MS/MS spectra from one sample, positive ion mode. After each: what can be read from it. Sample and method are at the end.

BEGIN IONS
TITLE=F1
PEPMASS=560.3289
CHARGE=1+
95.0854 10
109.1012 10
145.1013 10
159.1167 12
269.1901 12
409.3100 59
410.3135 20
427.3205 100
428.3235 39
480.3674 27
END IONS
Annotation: Tentative composition C28H50NO8S+. RT 4.5 min.

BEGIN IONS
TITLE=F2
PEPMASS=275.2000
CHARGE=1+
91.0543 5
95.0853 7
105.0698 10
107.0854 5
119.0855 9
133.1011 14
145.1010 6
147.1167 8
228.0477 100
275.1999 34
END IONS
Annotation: Ion formula C18H27O2+; adduct and structure open. Some main peaks are unassigned, so the spectrum may be mixed. RT 4.6 min.

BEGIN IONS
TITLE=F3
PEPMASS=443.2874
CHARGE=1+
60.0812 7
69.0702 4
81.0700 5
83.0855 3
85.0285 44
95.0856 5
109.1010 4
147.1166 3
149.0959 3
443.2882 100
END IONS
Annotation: C24H40N2NaO4+; most likely C24H40N2O4 as [M+Na]+. No structure assigned. This ion alone may not settle the call. RT 4.6 min.
Peak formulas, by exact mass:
- 60.0812 = C3H10N+
- 69.0702 = C5H9+
- 81.0700 = C6H9+
- 83.0855 = C6H11+
- 85.0285 = C4H5O2+
- 95.0856 = C7H11+
- 109.1010 = C8H13+
- 147.1166 = C11H15+
- 149.0959 = C10H13O+
- 443.2882 = C24H40N2NaO4+ (precursor)

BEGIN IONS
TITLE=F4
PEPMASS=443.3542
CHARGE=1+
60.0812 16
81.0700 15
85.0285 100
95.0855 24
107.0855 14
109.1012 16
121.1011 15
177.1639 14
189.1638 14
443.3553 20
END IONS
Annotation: C29H47O3+; most likely C29H46O3 as [M+H]+. No structure assigned. RT 4.5 min.
Peak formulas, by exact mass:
- 81.0700 = C6H9+
- 85.0285 = C4H5O2+
- 95.0855 = C7H11+
- 107.0855 = C8H11+
- 109.1012 = C8H13+
- 177.1639 = C13H21+
- 189.1638 = C14H21+
- 443.3553 = C29H47O3+ (precursor)

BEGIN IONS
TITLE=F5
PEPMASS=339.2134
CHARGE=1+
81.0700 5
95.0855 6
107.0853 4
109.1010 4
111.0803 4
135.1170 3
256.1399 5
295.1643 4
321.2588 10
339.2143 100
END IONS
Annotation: C19H31O5+; most likely C19H30O5 as [M+H]+. No structure assigned. A better scan would help confirm this. RT 4.5 min.
Peak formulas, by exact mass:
- 81.0700 = C6H9+
- 95.0855 = C7H11+
- 107.0853 = C8H11+
- 109.1010 = C8H13+
- 111.0803 = C7H11O+
- 135.1170 = C10H15+
- 339.2143 = C19H31O5+ (precursor)

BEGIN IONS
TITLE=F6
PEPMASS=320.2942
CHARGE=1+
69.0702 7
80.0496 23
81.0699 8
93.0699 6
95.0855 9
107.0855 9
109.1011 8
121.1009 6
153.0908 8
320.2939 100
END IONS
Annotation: Tentative composition C21H38NO+. RT 4.5 min.
Peak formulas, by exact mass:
- 69.0702 = C5H9+
- 80.0496 = C5H6N+
- 81.0699 = C6H9+
- 93.0699 = C7H9+
- 95.0855 = C7H11+
- 107.0855 = C8H11+
- 109.1011 = C8H13+
- 320.2939 = C21H38NO+ (precursor)

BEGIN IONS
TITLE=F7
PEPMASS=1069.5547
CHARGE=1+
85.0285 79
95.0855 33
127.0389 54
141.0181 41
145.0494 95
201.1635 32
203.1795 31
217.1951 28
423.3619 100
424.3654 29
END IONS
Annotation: Likely Soyasaponin bg, CC1=C(O)C(=O)CC(OC2CC(C)(C)CC3C4=CCC5C6(C)CCC(OC7OC(C(=O)O)C(O)C(O)C7OC7OC(CO)C(O)C(O)C7OC7OC(C)C(O)C(O)C7O)C(C)(CO)C6CCC5(C)C4(C)CCC23C)O1 or a close isomer (C54H84O21, [M+H]+). RT 4.6 min.
Peak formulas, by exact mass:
- 85.0285 = C4H5O2+
- 95.0855 = C7H11+
- 127.0389 = C6H7O3+
- 141.0181 = C6H5O4+
- 145.0494 = C6H9O4+
- 201.1635 = C15H21+
- 203.1795 = C15H23+
- 217.1951 = C16H25+
- 423.3619 = C30H47O+
Structure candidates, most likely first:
- Soyasaponin bg, CC1=C(O)C(=O)CC(OC2CC(C)(C)CC3C4=CCC5C6(C)CCC(OC7OC(C(=O)O)C(O)C(O)C7OC7OC(CO)C(O)C(O)C7OC7OC(C)C(O)C(O)C7O)C(C)(CO)C6CCC5(C)C4(C)CCC23C)O1 as [M+H]+ 0.21
- Primulic acid, CC1OC(OC2C(OC3CCC4(C)C(CCC5(C)C4CC=C4C6CC(C)(C)CCC6(CO)C(O)CC45C)C3(C)C)OC(C(=O)O)C(OC3OC(COC4OC(CO)C(O)C(O)C4O)C(O)C(O)C3O)C2O)C(O)C(O)C1O as [M+H-2H2O]+ 0.03
- none of these 0.76

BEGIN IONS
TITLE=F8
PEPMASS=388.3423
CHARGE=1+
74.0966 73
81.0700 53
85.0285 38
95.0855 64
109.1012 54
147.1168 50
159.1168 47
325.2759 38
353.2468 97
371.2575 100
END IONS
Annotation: Tentative composition C22H46NO4+. A better scan would help confirm this. RT 4.6 min.
Peak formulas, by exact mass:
- 81.0700 = C6H9+
- 85.0285 = C4H5O2+
- 95.0855 = C7H11+
- 109.1012 = C8H13+
- 147.1168 = C11H15+
- 159.1168 = C12H15+
- 325.2759 = C20H37O3+ (C2H9NO lost)

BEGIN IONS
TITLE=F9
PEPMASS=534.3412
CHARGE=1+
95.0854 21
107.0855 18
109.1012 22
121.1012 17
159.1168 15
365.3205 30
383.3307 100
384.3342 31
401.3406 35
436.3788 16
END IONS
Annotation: Tentative composition C27H52NO7S+. A better scan would help confirm this. RT 4.6 min.

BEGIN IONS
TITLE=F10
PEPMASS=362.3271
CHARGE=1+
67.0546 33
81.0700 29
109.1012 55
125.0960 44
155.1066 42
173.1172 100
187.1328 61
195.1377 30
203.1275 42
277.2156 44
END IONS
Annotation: Ranked ion formulas (unconfirmed): C20H44NO4+ (score 0.28, explains 88%). Low-mass fragments fit 109.1012 C8H13+, 81.0700 C6H9+, 67.0546 C5H7+. RT 4.5 min.

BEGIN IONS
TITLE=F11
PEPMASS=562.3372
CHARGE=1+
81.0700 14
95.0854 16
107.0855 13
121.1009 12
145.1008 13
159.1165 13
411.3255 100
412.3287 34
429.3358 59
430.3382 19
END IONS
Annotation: C28H52NO8S+; most likely C28H48O8S as [M+NH4]+. No structure assigned. RT 4.6 min.

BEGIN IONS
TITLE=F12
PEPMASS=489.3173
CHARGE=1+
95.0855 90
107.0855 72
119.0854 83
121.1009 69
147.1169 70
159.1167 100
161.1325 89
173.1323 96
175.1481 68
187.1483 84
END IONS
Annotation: C29H45O6+; most likely C29H44O6 as [M+H]+. No structure assigned. RT 4.5 min.
Peak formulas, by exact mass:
- 95.0855 = C7H11+
- 107.0855 = C8H11+
- 119.0854 = C9H11+
- 147.1169 = C11H15+
- 159.1167 = C12H15+
- 161.1325 = C12H17+
- 173.1323 = C13H17+
- 175.1481 = C13H19+
- 187.1483 = C14H19+
Structure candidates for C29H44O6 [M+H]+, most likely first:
- CC1(C)CCC2(C(=O)O)CCC3=C(CCC4C3(C)CCC3C4(C)CC(O)C(O)C3(C)C(=O)O)C2C1 0.28
- none of these 0.72

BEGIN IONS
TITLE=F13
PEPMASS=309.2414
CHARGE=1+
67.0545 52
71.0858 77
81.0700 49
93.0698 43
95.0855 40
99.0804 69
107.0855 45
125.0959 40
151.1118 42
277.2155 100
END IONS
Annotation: Tentatively the lipid FA 18:3;O methyl ester (C19H32O3, [M+H]+). RT 4.4 min.
Peak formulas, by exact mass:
- 67.0545 = C5H7+
- 71.0858 = C5H11+
- 81.0700 = C6H9+
- 93.0698 = C7H9+
- 95.0855 = C7H11+
- 99.0804 = C6H11O+
- 107.0855 = C8H11+
- 125.0959 = C8H13O+
- 151.1118 = C10H15O+
- 277.2155 = C18H29O2+ (CH4O lost)

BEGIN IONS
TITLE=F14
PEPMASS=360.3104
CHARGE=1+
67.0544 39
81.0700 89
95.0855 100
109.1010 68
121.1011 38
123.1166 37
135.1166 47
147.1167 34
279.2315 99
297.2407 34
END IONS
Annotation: C20H42NO4+; most likely C20H38O4 as [M+NH4]+. No structure assigned. RT 4.6 min.
Peak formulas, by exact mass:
- 67.0544 = C5H7+
- 81.0700 = C6H9+
- 95.0855 = C7H11+
- 109.1010 = C8H13+
- 123.1166 = C9H15+
- 135.1166 = C10H15+
- 147.1167 = C11H15+
- 279.2315 = C18H31O2+ (C2H11NO2 lost)
- 297.2407 = C18H33O3+ (C2H9NO lost)

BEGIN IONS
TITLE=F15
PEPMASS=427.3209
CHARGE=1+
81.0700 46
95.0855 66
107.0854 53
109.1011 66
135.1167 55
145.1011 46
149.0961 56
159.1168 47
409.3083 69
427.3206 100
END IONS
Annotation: Tentative composition C28H43O3+. A better scan would help confirm this. RT 4.6 min.
Peak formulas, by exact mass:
- 81.0700 = C6H9+
- 95.0855 = C7H11+
- 107.0854 = C8H11+
- 109.1011 = C8H13+
- 135.1167 = C10H15+
- 145.1011 = C11H13+
- 149.0961 = C10H13O+
- 159.1168 = C12H15+
- 409.3083 = C28H41O2+ (H2O lost)
- 427.3206 = C28H43O3+ (precursor)

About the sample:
Source: Mus musculus
Mass spectrometer: Q Exactive
Study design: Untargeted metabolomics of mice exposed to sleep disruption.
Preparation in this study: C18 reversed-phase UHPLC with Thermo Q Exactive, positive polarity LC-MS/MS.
Treatment: sleep disruption (group not specified)
Strain: C57BL/6N
Method: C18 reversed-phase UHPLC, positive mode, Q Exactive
Study: ONR MouseStudy
Tags: Sleep disruption
MassIVE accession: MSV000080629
